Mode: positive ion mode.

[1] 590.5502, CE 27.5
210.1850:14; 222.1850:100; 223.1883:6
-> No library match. Formula candidates: C38H72NO3+ (score 0.89, explains 88%). The first would be C38H71NO3 as [M+H]+. Under C38H72NO3+: fragment formulas: 222.1850 C14H24NO+, 210.1850 C13H24NO+.

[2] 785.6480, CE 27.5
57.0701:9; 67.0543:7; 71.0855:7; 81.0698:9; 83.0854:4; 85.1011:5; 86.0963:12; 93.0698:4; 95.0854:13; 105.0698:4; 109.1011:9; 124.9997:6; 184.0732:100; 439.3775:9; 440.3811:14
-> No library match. No confident formula. Small ions: 109.1011 C8H13+, 95.0854 C7H11+, 86.0963 C5H12N+, 81.0698 C6H9+, 71.0855 C5H11+, 67.0543 C5H7+, 57.0701 C4H9+.

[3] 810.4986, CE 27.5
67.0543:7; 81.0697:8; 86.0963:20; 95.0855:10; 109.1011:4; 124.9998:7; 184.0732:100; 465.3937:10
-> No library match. No confident formula. Small ions: 95.0855 C7H11+, 86.0963 C5H12N+, 81.0697 C6H9+, 67.0543 C5H7+.

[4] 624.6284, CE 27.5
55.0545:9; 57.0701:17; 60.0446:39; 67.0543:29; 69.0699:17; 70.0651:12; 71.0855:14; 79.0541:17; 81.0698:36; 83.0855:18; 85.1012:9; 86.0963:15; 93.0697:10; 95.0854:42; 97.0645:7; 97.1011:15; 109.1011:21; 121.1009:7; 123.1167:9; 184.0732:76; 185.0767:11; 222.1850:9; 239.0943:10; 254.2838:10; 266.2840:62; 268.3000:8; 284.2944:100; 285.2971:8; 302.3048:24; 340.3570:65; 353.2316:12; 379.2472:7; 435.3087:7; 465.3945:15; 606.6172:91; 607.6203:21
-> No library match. No confident formula. Neutral losses: H2O to 606.6172. Small ions: 109.1011 C8H13+, 97.1011 C7H13+, 97.0645 C6H9O+, 95.0854 C7H11+, 93.0697 C7H9+, 86.0963 C5H12N+, 85.1012 C6H13+, 83.0855 C6H11+, 81.0698 C6H9+, 79.0541 C6H7+, 71.0855 C5H11+, 70.0651 C4H8N+, 69.0699 C5H9+, 67.0543 C5H7+, 60.0446 C2H6NO+, 57.0701 C4H9+, 55.0545 C4H7+.

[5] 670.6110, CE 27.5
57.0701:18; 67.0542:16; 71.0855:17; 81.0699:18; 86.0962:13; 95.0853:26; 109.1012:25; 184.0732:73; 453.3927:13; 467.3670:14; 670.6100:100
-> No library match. No confident formula. Small ions: 109.1012 C8H13+, 95.0853 C7H11+, 86.0962 C5H12N+, 81.0699 C6H9+, 71.0855 C5H11+, 67.0542 C5H7+, 57.0701 C4H9+.

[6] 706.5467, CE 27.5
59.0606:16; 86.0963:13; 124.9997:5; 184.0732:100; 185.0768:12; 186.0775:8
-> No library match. No confident formula. Small ions: 86.0963 C5H12N+, 59.0606 C2H7N2+.

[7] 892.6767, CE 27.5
86.0963:16 C5H12N+; 124.9998:7 C2H6O4P+; 184.0732:100
-> Lipid PC 44:5 (C52H94NO8P, [M+H]+); chains and positions are not fixed.

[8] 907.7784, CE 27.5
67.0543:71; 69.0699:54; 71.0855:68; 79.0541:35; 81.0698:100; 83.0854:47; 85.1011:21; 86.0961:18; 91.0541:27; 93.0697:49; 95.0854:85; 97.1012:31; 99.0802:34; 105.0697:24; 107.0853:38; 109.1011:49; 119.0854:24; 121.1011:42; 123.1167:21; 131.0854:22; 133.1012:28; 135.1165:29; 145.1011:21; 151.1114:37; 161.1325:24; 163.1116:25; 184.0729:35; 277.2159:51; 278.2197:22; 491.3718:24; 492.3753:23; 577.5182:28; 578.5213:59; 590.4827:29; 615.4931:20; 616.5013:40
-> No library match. No confident formula. Small ions: 163.1116 C11H15O+, 161.1325 C12H17+, 151.1114 C10H15O+, 145.1011 C11H13+, 135.1165 C10H15+, 133.1012 C10H13+, 131.0854 C10H11+, 119.0854 C9H11+, 109.1011 C8H13+, 107.0853 C8H11+, 105.0697 C8H9+, 99.0802 C6H11O+, 97.1012 C7H13+, 95.0854 C7H11+, 93.0697 C7H9+, 91.0541 C7H7+, 86.0961 C5H12N+, 85.1011 C6H13+, 83.0854 C6H11+, 81.0698 C6H9+, 79.0541 C6H7+, 71.0855 C5H11+, 69.0699 C5H9+, 67.0543 C5H7+. Often a marker: 91.0541 (benzyl or tropylium); isomers are possible.
